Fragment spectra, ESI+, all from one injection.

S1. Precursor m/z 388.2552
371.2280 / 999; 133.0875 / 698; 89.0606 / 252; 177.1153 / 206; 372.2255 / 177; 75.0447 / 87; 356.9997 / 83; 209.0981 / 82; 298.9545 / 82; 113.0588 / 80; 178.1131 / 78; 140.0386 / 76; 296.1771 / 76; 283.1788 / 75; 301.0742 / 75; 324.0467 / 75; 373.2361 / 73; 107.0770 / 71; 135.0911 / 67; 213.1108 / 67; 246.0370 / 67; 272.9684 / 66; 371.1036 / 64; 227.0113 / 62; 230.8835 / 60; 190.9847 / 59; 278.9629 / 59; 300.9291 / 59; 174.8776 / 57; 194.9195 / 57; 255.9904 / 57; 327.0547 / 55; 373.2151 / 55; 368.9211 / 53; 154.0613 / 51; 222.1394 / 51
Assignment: Best ion formula, uncertain: C16H38NO9+. This spectrum alone may not be enough to confirm it. Confidence 0.63. tR 186 s.
Peak formulas, by exact mass: m/z 75.0447 C3H7O2+; m/z 89.0606 C4H9O2+; m/z 113.0588 C6H9O2+; m/z 177.1153 C11H15NO+•; m/z 371.2280 C16H35O9+ loss of NH3

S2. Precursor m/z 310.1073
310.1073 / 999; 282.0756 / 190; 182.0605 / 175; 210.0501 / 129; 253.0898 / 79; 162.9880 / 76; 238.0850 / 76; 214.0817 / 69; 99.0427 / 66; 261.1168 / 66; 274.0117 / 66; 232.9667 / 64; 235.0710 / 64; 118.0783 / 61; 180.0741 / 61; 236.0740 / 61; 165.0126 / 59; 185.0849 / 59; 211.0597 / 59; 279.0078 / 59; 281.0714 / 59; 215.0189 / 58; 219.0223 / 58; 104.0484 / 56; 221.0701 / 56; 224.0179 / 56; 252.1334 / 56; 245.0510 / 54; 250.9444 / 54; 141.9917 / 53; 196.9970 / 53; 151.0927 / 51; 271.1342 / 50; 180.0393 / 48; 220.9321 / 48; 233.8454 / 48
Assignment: Likely formula C18H15NO4 ([M+H]+, ion C18H16NO4+). tR 188 s.

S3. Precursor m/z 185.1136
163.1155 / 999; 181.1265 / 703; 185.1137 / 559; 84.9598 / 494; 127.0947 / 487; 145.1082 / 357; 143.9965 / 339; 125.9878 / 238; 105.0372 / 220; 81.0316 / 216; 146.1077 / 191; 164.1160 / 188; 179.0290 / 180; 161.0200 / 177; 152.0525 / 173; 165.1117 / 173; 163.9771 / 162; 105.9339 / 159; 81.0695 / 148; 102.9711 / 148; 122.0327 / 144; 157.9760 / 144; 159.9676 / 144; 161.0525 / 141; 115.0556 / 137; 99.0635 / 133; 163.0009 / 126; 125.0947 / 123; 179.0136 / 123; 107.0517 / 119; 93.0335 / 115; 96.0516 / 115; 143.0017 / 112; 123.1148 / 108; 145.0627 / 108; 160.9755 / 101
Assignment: Unknown. tR 221 s.

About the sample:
Acquired on: maXis 4G
Study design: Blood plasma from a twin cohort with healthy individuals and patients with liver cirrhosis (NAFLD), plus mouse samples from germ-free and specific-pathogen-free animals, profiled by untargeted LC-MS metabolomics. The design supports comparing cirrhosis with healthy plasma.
Run details: run type: blank
Dataset: Nobel twin study blood plasma
